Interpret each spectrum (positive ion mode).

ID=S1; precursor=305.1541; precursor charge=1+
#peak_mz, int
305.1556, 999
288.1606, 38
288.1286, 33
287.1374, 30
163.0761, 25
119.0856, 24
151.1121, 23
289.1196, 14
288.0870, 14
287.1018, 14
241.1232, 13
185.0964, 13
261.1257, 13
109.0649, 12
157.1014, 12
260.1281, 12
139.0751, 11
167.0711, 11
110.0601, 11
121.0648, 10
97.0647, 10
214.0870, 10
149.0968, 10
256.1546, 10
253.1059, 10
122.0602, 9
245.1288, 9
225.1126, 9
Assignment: Fragments with one fitting formula: 157.1014 C12H13+, 149.0968 C10H13O+, 119.0856 C9H11+. No formula scored well. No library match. RT = 164 s

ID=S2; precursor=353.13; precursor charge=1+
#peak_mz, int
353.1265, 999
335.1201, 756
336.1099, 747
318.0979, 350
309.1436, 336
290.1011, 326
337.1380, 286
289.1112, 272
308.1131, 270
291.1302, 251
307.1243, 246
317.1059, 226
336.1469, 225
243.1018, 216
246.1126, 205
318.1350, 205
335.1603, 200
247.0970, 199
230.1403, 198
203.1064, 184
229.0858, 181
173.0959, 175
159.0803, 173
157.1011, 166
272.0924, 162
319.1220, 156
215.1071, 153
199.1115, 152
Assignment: Fragments with one fitting formula: 157.1011 C12H13+. No formula scored well. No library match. RT = 163 s

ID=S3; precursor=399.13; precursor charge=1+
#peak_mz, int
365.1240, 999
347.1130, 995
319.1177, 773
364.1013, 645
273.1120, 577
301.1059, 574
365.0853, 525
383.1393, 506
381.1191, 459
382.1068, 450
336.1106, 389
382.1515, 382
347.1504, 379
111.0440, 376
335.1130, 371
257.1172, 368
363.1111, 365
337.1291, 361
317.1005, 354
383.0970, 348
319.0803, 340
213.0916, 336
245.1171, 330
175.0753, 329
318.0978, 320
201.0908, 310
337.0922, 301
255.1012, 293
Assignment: Reads as metal adduct ion. Estimated probability 0.73. RT = 165 s

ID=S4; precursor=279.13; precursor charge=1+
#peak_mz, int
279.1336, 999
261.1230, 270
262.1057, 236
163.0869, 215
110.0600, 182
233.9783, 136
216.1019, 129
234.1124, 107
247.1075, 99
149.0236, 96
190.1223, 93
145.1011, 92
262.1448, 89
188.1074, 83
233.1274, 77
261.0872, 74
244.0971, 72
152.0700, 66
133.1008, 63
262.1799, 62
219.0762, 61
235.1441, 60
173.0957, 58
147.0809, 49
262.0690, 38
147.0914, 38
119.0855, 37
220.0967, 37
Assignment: Fragments with one fitting formula: 119.0855 C9H11+. No formula scored well. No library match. RT = 164 s

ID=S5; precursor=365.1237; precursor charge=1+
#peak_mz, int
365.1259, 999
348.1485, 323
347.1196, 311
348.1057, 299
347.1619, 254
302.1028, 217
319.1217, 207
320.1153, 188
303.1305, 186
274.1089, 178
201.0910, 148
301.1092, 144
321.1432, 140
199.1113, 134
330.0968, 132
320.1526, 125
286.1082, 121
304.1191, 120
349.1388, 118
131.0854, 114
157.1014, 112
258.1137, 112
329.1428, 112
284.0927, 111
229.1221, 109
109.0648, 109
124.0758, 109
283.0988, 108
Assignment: Fragments with one fitting formula: 157.1014 C12H13+, 131.0854 C10H11+. No formula scored well. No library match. RT = 165 s

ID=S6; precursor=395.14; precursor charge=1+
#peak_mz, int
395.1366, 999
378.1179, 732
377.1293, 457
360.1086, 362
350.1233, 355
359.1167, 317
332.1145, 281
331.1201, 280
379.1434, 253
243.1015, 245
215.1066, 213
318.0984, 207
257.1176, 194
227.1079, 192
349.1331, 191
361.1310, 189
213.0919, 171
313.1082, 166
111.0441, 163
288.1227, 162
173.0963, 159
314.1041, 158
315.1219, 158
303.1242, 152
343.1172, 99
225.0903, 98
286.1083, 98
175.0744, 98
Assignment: No formula scored well. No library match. RT = 163 s

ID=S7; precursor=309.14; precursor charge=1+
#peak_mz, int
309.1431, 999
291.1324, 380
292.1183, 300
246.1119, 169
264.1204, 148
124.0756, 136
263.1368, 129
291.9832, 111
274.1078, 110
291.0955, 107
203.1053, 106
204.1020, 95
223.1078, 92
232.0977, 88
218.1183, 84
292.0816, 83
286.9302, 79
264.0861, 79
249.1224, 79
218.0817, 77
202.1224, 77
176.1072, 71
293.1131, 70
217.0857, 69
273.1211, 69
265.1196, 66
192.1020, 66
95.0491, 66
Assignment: Probably not a sample metabolite as such: calcium adduct ion, CaC12H29O4S+. Estimated probability 0.65. RT = 164 s

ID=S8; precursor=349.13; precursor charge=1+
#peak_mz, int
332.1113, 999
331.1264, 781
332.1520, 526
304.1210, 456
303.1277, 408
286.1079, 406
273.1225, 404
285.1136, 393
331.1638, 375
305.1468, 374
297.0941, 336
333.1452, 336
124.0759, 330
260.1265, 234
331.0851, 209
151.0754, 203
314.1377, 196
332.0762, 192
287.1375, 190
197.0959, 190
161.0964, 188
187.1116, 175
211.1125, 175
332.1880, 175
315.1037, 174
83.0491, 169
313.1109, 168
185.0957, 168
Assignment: No formula scored well. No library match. RT = 166 s

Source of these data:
Source given for the study: environmental samples
Instrument: Q Exactive
Preparation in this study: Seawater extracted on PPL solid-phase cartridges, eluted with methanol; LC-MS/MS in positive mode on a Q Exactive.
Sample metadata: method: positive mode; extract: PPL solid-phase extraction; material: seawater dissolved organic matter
Title: Marine DOM Hawaii K-Bay Survey
